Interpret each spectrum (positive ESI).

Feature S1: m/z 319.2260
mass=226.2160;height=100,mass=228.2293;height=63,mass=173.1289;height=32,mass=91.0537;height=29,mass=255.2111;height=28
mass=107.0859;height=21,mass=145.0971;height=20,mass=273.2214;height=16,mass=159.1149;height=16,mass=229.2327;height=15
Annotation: Low-mass fragments fit 91.0537 C7H7+. Often a marker: 91.0537 (benzyl or tropylium); isomers are possible. Elutes at 6.4 min.

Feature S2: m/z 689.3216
mass=428.2133;height=100,mass=331.1584;height=41,mass=234.1235;height=29 (C12H16N3O2+),mass=429.2134;height=18,mass=126.0520;height=18
mass=107.0492;height=13 (C7H7O+),mass=575.2844;height=13 (C30H37N7O5+•),mass=262.1161;height=13 (C11H14N6O2+•),mass=360.1632;height=12 (C16H26NO8+),mass=245.0867;height=11 (C8H13N4O5+)
Annotation: Ion formula probably C31H45N8O10+. This scan alone may not settle the call. Elutes at 3.5 min.

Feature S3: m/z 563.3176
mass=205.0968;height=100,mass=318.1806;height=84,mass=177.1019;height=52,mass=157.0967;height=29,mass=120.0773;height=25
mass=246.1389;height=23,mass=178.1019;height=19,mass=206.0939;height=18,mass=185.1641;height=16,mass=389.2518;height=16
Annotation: Low-mass fragments fit 157.0967 C7H13N2O2+. Elutes at 4.1 min.

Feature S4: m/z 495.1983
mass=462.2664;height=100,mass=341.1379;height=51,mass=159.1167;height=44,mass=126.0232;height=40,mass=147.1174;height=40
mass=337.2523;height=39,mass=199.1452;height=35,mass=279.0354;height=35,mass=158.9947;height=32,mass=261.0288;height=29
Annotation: Low-mass fragments fit 159.1167 C12H15+. Elutes at 5.9 min.

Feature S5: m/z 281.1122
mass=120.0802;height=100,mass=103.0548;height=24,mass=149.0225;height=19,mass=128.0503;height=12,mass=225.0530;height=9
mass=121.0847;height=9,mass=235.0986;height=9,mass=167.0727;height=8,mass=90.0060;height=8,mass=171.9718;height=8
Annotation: Low-mass fragments fit 120.0802 C8H10N+. Often a marker: 120.0802 (phenylalanine immonium); isomers are possible. Elutes at 1.6 min.

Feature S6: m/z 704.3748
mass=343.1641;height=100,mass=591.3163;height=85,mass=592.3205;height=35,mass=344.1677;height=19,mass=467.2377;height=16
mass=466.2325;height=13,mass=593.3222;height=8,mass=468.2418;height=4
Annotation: Ranked ion formulas (unconfirmed): C36H54N3O11+ 0.12. Elutes at 6.2 min.

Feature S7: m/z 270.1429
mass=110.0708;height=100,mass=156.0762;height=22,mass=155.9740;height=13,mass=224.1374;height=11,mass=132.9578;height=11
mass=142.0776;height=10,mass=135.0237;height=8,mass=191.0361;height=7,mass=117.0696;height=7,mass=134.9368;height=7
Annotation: Neutral losses: CH2O2 to 224.1374. Low-mass fragments fit 156.0762 C6H10N3O2+, 110.0708 C5H8N3+. Often a marker: 110.0708 (histidine immonium); isomers are possible. Elutes at 0.7 min.

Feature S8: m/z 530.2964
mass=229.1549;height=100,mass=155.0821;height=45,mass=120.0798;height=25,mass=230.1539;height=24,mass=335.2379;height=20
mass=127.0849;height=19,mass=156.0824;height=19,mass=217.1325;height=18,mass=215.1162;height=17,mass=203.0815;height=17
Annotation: Ion formula probably C27H40N5O6+. This scan alone may not settle the call. Elutes at 4.6 min.

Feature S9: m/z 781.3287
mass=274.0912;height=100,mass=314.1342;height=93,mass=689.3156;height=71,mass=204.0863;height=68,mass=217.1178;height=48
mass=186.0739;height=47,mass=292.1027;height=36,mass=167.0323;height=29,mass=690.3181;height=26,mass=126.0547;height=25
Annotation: Low-mass fragments fit 126.0547 C6H8NO2+. Elutes at 4.0 min.

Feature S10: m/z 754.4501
mass=360.1902;height=100,mass=197.1293;height=26,mass=343.1674;height=25 (C24H23O2+),mass=361.1910;height=24,mass=296.1960;height=22 (C15H26N3O3+)
mass=169.1321;height=21 (C9H17N2O+),mass=263.1409;height=18 (C19H19O+),mass=589.2996;height=18 (C35H43NO7+•),mass=505.2202;height=16 (C30H33O7+),mass=590.3113;height=16
Annotation: C39H60N7O8+; most likely C39H59N7O8 as [M+H]+. No structure assigned. Likely class: Polypeptides. This scan alone may not settle the call. Elutes at 5.0 min.
Chance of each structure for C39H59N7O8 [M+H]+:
- CC(C)C(N)C(=O)N1CCCC1C(=O)NC(C(=O)NC(C(=O)N1CCCC1C(=O)N1CCCC1C(=O)NC(Cc1ccccc1)C(=O)O)C(C)C)C(C)C (in silico): 10%
- none of these: 90%

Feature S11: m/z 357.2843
mass=158.0913;height=100 (C6H12N3O2+),mass=357.2860;height=64 (precursor),mass=175.1185;height=41 (C6H15N4O2+),mass=298.2358;height=33 (C17H32NO3+ (loss of CH5N3)),mass=112.0877;height=27
mass=116.0696;height=26 (C5H10NO2+),mass=115.0868;height=20 (C5H11N2O+),mass=176.1201;height=17,mass=297.2483;height=13,mass=299.2411;height=12
Annotation: [M+H]+ of C18H36N4O3; a weak lead is Arg-C12:0, CCCCCCCCCCCC(=O)NC(CCCNC(=N)N)C(=O)O or something close to it. Likely class: Carboxylic acids and derivatives. Elutes at 6.9 min.
Chance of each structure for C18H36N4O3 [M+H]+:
- Arg-C12:0, CCCCCCCCCCCC(=O)NC(CCCNC(=N)N)C(=O)O: 60%
- none of these: 40%

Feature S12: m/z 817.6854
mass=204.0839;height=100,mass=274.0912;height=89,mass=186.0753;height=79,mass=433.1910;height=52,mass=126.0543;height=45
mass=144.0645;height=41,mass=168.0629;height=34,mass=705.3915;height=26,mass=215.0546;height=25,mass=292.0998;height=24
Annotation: Low-mass fragments fit 144.0645 C6H10NO3+, 126.0543 C6H8NO2+. Elutes at 4.2 min.

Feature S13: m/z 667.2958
mass=337.1149;height=100 (C16H19NO7+•),mass=478.1943;height=42 (C26H28N3O6+),mass=338.1249;height=39 (C19H18N2O4+•),mass=369.1456;height=32,mass=452.2153;height=31 (C25H30N3O5+)
mass=311.1367;height=29 (C18H19N2O3+),mass=479.1988;height=25 (C23H31N2O9+),mass=371.1513;height=18,mass=510.2225;height=18,mass=617.2579;height=16 (C33H37N4O8+ (loss of CH6O2))
Annotation: C34H43N4O10+; most likely C34H42N4O10 as [M+H]+. No structure assigned. Likely class: Tetrapyrroles and derivatives. Elutes at 4.4 min.
Chance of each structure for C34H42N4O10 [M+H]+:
- COC(=O)C1C(=O)c2c([nH]c(CC3NC(=O)C(C)=C3CCO)c2C)C1c1[nH]c(CC2NC(=O)C(C(O)CO)=C2C)c(C)c1CCC(=O)O (in silico): 16%
- none of these: 84%

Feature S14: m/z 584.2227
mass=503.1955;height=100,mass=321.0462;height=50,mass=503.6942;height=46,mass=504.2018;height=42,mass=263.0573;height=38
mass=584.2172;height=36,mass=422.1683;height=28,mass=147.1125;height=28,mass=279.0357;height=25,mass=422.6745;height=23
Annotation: Neutral losses: C6H10O5 to 422.1683. Low-mass fragments fit 147.1125 C6H15N2O2+. Elutes at 5.5 min.

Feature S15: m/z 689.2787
mass=689.2753;height=100 (precursor),mass=657.2521;height=64 (C33H38N4NaO9+ (loss of CH4O)),mass=149.0977;height=28,mass=345.1391;height=19,mass=517.1803;height=18
mass=658.2561;height=18,mass=205.0931;height=17,mass=179.0543;height=17 (C6H11O6+),mass=549.2120;height=16,mass=360.1038;height=15 (C16H19NNaO7+)
Annotation: C34H42N4NaO10+; most likely C34H42N4O10 as [M+Na]+. No structure assigned. Likely class: Tetrapyrroles and derivatives. Another ion of the same compound would help confirm this. Elutes at 4.4 min.

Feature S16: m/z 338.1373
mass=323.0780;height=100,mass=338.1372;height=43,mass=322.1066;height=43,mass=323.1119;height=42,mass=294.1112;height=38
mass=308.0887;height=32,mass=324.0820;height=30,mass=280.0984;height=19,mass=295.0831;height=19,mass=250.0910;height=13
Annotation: Ion formula probably C20H20NO4+. Elutes at 4.7 min.

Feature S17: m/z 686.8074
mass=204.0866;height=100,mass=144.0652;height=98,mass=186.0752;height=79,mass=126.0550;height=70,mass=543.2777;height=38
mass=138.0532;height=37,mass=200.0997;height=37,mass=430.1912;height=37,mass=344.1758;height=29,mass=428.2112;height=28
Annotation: Low-mass fragments fit 144.0652 C6H10NO3+, 126.0550 C6H8NO2+. Elutes at 2.8 min.

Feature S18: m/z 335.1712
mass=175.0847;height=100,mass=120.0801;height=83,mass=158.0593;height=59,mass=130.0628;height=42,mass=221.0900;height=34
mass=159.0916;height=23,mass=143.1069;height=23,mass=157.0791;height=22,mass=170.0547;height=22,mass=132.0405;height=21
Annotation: Low-mass fragments fit 170.0547 C6H8N3O3+, 159.0916 C10H11N2+, 120.0801 C8H10N+. Often a marker: 159.0916 (tryptophan immonium), 120.0801 (phenylalanine immonium); isomers are possible. Elutes at 1.1 min.

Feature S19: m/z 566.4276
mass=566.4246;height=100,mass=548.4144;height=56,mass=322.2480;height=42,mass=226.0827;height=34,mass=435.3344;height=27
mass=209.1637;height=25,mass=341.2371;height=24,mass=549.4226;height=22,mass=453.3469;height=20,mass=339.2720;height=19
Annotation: Ion formula probably C30H56N5O5+. This spectrum alone may not be enough to confirm it. Elutes at 4.2 min.

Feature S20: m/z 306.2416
mass=214.1788;height=100 (C12H24NO2+ (loss of C7H8)),mass=306.2403;height=59 (precursor),mass=91.0535;height=27 (C7H7+),mass=215.1838;height=18,mass=92.0574;height=8
mass=169.0571;height=7,mass=90.9742;height=5,mass=210.2030;height=5,mass=180.1010;height=5 (C10H14NO2+),mass=138.0652;height=5
Annotation: Composition C19H32NO2+; not identified further. This scan alone may not settle the call. Elutes at 5.2 min.

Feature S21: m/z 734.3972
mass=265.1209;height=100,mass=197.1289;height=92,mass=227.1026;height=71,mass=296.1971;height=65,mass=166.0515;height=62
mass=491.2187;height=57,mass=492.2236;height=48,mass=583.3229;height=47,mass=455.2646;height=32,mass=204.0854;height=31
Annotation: No annotation. Elutes at 5.5 min.

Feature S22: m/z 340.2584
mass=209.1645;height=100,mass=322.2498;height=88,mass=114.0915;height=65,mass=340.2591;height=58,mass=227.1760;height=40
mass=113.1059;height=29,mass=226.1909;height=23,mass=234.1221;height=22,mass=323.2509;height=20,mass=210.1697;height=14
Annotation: Low-mass fragments fit 114.0915 C6H12NO+. Elutes at 3.0 min.

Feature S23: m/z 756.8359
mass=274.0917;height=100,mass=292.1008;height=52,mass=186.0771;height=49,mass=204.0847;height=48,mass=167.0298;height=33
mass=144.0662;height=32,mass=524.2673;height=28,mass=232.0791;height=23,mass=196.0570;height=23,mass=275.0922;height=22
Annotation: No confident match or formula. Elutes at 3.4 min.

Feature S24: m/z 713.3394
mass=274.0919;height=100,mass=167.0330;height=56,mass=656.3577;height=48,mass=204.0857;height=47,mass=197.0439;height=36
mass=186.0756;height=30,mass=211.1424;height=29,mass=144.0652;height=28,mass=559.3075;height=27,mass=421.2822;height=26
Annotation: Low-mass fragments fit 144.0652 C6H10NO3+. Elutes at 3.2 min.

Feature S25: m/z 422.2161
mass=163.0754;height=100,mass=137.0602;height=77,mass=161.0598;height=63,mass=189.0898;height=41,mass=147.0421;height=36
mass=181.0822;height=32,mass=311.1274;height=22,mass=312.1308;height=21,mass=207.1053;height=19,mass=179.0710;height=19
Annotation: Unassigned. Elutes at 3.4 min.

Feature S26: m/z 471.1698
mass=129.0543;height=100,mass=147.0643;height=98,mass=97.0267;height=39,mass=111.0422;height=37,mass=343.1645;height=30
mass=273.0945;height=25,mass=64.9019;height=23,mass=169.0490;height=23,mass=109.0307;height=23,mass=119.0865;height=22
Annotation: Composition C18H31O14+; not identified further. Much of the strong signal is not assigned to this ion. Elutes at 5.9 min.

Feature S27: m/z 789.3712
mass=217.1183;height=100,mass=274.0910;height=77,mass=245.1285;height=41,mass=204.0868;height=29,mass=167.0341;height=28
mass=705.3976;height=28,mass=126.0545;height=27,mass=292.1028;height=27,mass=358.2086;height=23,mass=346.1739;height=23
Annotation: Low-mass fragments fit 126.0545 C6H8NO2+. Elutes at 4.7 min.

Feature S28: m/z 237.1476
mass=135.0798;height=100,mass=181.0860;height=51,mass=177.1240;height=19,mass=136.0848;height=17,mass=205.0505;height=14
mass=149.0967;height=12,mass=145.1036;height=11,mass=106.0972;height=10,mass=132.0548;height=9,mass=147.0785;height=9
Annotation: Low-mass fragments fit 135.0798 C9H11O+, 106.0972 C3H12N3O+. Elutes at 5.6 min.

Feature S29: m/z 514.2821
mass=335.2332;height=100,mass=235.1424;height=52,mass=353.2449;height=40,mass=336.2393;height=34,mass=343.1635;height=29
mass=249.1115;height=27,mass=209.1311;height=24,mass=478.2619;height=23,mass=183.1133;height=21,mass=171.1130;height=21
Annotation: Ion formula probably C26H44NO7S+. This scan alone may not settle the call. Elutes at 5.4 min.

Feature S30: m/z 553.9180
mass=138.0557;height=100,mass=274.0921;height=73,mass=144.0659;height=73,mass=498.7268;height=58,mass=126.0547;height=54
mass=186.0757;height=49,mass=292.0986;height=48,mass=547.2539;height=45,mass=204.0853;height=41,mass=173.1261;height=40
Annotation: Low-mass fragments fit 126.0547 C6H8NO2+. Elutes at 3.6 min.

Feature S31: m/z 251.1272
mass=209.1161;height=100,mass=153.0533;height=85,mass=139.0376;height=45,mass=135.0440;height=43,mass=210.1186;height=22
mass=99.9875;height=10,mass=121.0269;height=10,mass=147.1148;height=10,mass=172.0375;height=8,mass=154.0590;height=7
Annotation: Neutral losses: C2H2O to 209.1161. Elutes at 7.5 min.

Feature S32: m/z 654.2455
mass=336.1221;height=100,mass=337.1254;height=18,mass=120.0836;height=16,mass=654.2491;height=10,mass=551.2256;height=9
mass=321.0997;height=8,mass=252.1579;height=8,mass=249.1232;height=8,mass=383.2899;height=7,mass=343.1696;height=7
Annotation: Unknown. Elutes at 5.5 min.

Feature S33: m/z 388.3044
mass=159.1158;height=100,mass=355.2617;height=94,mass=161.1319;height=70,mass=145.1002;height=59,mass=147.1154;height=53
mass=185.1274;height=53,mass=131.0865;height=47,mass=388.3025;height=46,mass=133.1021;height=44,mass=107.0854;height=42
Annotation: Low-mass fragments fit 161.1319 C12H17+, 159.1158 C12H15+, 145.1002 C11H13+, 107.0854 C8H11+. Elutes at 7.6 min.

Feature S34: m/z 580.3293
mass=148.0026;height=100,mass=526.2915;height=51,mass=527.2977;height=34 (C26H48NaO7S+ (loss of C3H3N)),mass=505.3325;height=28,mass=297.1244;height=27
mass=544.3112;height=27,mass=562.3127;height=23 (C29H49NNaO6S+ (loss of H2O)),mass=537.0955;height=21,mass=149.0110;height=21,mass=537.2475;height=21
Annotation: C29H51NNaO7S+; most likely C29H51NO7S as [M+Na]+. No structure assigned. Likely class: Steroids and steroid derivatives. Another ion of the same compound would help confirm this. Elutes at 7.0 min.

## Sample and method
Organisms in the study include: Homo sapiens, Rattus norvegicus
MS platform: maXis
Preparation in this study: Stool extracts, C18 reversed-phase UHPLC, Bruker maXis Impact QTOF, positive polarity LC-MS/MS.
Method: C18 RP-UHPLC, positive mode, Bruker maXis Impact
Material: stool
Data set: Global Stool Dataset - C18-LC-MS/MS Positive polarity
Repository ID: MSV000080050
